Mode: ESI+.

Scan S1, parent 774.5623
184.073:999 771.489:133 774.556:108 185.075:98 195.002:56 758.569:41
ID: Probably PC 34:2;O, C42H80NO9P, as [M+H]+. Retention 7.6 min.
Fragment ions: m/z 774.556 precursor | m/z 184.073 C5H15NO4P+

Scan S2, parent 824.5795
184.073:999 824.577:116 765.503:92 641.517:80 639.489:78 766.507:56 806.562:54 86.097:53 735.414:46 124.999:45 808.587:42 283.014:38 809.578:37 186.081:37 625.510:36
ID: Probably PC 38:5;O, C46H82NO9P, as [M+H]+. Retention 8.3 min.
Fragment ions: m/z 824.577 precursor | m/z 766.507 C42H73NO9P+ (C4H10 lost) | m/z 765.503 C43H74O9P+ (C3H9N lost) | m/z 184.073 C5H15NO4P+ | m/z 124.999 C2H6O4P+ | m/z 86.097 C5H12N+

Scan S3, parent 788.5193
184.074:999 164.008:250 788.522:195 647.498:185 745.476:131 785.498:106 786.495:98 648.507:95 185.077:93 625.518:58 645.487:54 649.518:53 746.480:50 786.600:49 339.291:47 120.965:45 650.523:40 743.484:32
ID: Best ion formula, uncertain: C43H76NNaO8P+. Likely class: Glycerophospholipids. Retention 8.5 min.
Fragment ions: m/z 788.522 precursor | m/z 745.476 C41H71NaO8P+ (C2H5N lost) | m/z 648.507 C37H72NNaO4P+ | m/z 339.291 C21H39O3+ | m/z 164.008 C2H8NNaO4P+

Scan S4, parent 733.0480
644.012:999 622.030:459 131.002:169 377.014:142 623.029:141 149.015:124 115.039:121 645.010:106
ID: Formula candidates: C21H27NaO25P+ (score 0.09, explains 100%). Retention 2.6 min.

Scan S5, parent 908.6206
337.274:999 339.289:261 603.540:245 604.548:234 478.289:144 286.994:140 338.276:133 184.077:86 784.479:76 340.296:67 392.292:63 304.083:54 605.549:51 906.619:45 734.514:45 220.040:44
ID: Best ion formula, uncertain: C47H91NO13P+. Retention 8.6 min.
Fragment ions: m/z 734.514 C35H77NO12P+ | m/z 604.548 C35H74NO6+ | m/z 392.292 C20H43NO4P+ | m/z 339.289 C21H39O3+ | m/z 337.274 C21H37O3+ | m/z 304.083 C15H14NO6+ | m/z 286.994 C10H8O8P+

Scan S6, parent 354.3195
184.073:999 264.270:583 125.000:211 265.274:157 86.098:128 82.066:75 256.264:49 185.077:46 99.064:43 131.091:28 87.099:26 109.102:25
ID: No annotation. Retention 9.2 min.

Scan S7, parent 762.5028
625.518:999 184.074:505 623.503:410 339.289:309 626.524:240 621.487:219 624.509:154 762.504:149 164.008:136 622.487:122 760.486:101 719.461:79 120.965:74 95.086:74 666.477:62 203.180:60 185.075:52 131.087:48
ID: Best ion formula, uncertain: C41H74NNaO8P+. This ion alone may not settle the call. Retention 8.9 min.
Fragment ions: m/z 762.504 precursor | m/z 719.461 C39H69NaO8P+ (C2H5N lost) | m/z 625.518 C39H70NaO4+ | m/z 622.487 C40H64NO4+ | m/z 203.180 C15H23+ | m/z 164.008 C2H8NNaO4P+ | m/z 131.087 C10H11+ | m/z 95.086 C7H11+

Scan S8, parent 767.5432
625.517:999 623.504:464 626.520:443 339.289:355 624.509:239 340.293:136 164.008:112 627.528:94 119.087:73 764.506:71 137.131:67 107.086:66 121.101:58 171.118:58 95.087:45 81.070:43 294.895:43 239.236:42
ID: Unassigned. Retention 7.9 min.

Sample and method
Instrument: maXis
Sample: blank or medium control
Sample metadata: extract: ethanol; material: food; method: C18 RP-UPLC, Bruker maXis Impact QTOF
Project: ONR - Human Diet - QTOF
